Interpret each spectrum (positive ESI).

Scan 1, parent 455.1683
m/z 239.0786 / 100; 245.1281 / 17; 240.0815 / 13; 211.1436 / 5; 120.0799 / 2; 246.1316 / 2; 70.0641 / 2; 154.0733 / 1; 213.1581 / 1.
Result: Best ion formula, uncertain: C24H24N4NaO4+. Retention time: 4.6 min.

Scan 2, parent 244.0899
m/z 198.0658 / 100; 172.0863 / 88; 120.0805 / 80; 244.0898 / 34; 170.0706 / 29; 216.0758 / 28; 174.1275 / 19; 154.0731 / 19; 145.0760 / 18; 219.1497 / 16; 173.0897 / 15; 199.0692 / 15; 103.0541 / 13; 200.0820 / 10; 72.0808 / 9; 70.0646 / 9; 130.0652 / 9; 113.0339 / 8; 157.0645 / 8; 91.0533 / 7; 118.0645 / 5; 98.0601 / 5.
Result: [M+H]+ of C12H10N4O2; a weak lead is lumichrome, Cc1cc2nc3[nH]c(=O)[nH]c(=O)c3nc2cc1C or something close to it. The selected precursor is its M+1 isotope peak. Retention time: 5.4 min.

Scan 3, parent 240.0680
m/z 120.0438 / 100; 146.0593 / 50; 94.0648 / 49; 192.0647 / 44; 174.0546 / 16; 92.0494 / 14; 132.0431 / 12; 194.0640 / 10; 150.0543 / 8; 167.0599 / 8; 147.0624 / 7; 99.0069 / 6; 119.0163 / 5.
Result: Tentatively Thiobutacin, CSC(CC(=O)c1ccccc1N)C(=O)O (C11H13NO3S, [M+H]+). Retention time: 6.7 min.
Possible structures for C11H13NO3S [M+H]+ (probability): Thiobutacin, CSC(CC(=O)c1ccccc1N)C(=O)O: 69%; 4-anilino-2-methylsulfanyl-4-oxobutanoic acid, CSC(CC(=O)Nc1ccccc1)C(=O)O: 6%; none of these: 25%
Fragment ions: 92.0494 C6H6N+; 94.0648 C6H8N+; 99.0069 C4H3O3+; 119.0163 C4H7O2S+; 120.0438 C7H6NO+; 132.0431 C8H6NO+; 146.0593 C9H8NO+; 150.0543 C8H8NO2+; 174.0546 C10H8NO2+; 192.0647 C10H10NO3+

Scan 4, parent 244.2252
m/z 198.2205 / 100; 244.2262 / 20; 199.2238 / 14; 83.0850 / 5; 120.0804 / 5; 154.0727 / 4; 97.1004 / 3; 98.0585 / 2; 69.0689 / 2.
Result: Ion C14H30NO2+, likely [M+H]+ of C14H29NO2; structure open. Likely class: Carboxylic acids and derivatives. Retention time: 9.2 min.
Possible structures for C14H29NO2 [M+H]+ (probability): 2-Amino-tetradecanoic acid, CCCCCCCCCCCCC(N)C(=O)O: 45%; CC(C)CCCCCCCCCC(N)C(=O)O (in silico): 6%; none of these: 49%
Fragment ions: 83.0850 C6H11+; 198.2205 C13H28N+; 244.2262 C14H30NO2+ (precursor)

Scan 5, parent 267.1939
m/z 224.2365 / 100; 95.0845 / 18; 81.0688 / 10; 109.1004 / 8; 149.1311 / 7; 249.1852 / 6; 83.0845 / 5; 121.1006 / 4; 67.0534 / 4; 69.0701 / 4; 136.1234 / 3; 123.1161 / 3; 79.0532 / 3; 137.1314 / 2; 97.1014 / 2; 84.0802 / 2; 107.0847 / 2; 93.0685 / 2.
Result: Best ion formula, uncertain: C16H27O3+. The call may need more than this one scan. Some main peaks are unassigned, so the spectrum may be mixed. Retention time: 9.8 min.

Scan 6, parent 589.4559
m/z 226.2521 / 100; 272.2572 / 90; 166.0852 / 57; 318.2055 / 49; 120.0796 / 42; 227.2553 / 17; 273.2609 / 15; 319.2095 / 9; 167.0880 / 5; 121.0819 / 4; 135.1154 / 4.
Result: Ion C35H61N2O5+, likely [M+H]+ of C35H60N2O5; structure open. Retention time: 10.6 min.
Fragment ions: 120.0796 C8H10N+; 135.1154 C10H15+; 166.0852 C9H12NO2+; 226.2521 C15H32N+; 272.2572 C16H34NO2+; 318.2055 C19H28NO3+

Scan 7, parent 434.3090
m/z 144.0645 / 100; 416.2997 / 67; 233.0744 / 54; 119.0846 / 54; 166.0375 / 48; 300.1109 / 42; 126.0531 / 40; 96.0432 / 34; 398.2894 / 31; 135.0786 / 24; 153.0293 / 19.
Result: Best ion formula, uncertain: C22H44NO7+. Retention time: 10.6 min.
Possible structures for C22H43NO7 [M+H]+ (probability): CCCCCCCCCCCCCC(O)CC(=O)NC1C(O)OC(CO)C(O)C1O (in silico): 6%; CCCCCCCCCCCCCC(=O)NC1C(OCCO)OC(CO)C(O)C1O: 5%; CCCCCCCCCCCCCCC(O)C(=O)NC1C(O)OC(CO)C(O)C1O (in silico): 3%; none of these: 86%
Fragment ions: 96.0432 C5H6NO+; 119.0846 C9H11+; 135.0786 C9H11O+; 144.0645 C6H10NO3+; 398.2894 C22H40NO5+; 416.2997 C22H42NO6+

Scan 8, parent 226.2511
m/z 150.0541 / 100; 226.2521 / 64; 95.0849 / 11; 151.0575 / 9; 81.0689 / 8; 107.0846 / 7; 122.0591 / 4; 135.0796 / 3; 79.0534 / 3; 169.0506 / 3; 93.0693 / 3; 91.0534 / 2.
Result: Best ion formula, uncertain: C15H32N+. Some main peaks are unassigned, so the spectrum may be mixed. Retention time: 10.7 min.

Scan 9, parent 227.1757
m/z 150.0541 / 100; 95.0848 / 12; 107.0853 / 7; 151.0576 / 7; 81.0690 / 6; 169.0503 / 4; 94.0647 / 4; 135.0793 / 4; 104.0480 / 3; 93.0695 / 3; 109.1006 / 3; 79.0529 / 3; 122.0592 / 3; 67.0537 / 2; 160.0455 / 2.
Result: Small ions: 107.0853 C8H11+, 95.0848 C7H11+, 81.0690 C6H9+. Retention time: 10.7 min.

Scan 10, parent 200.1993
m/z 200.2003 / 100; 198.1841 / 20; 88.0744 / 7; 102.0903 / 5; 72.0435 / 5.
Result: Ion C12H26NO+, likely [M+H]+ of C12H25NO; structure open. Retention time: 11.0 min.

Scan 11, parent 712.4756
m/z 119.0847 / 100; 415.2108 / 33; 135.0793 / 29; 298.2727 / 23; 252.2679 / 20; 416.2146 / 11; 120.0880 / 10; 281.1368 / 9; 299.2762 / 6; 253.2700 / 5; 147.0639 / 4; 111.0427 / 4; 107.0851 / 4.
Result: Candidate ion formulas, none certain: C42H66NO8+, score 0.22. Small ions: 119.0847 C9H11+. Retention time: 11.0 min.

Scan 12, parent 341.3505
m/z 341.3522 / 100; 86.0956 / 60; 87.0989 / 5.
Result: Ion C21H45N2O+, likely [M+H]+ of C21H44N2O; structure open. Likely class: Fatty Acyls. Retention time: 11.8 min.
Possible structures for C21H44N2O [M+H]+ (probability): N-(5-aminopentyl)hexadecanamide, CCCCCCCCCCCCCCCC(=O)NCCCCCN (in silico): 11%; none of these: 89%
Fragment ions: 86.0956 C5H12N+; 341.3522 C21H45N2O+ (precursor)

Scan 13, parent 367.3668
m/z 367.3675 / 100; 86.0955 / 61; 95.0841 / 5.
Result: Ion C23H47N2O+, likely [M+H]+ of C23H46N2O; structure open. Retention time: 12.2 min.
Fragment ions: 86.0955 C5H12N+; 95.0841 C7H11+; 367.3675 C23H47N2O+ (precursor)

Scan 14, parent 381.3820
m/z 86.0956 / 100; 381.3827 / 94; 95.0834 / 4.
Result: Ion formula C24H49N2O+; adduct and structure open. A better scan would help confirm this. Retention time: 13.2 min.
Fragment ions: 86.0956 C5H12N+; 381.3827 C24H49N2O+ (precursor)

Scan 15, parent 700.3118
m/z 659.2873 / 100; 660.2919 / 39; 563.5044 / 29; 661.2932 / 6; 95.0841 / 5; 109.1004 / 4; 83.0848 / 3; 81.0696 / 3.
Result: Candidate ion formulas, none certain: C33H50NO15+, score 0.11. Small ions: 95.0841 C7H11+. Retention time: 15.8 min.

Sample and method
Organism: Burkholderia
Mass spectrometer: impact
Preparation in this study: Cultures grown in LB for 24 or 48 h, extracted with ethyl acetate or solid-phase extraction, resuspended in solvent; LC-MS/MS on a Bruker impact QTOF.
Strain: Burkholderia multivorans ATCC 17616
Medium: LB
Extract: ethyl acetate
Time: 48 h
Study: Burkholderia trimethoprim LB
Keywords: Burkholderia, Trimethoprim
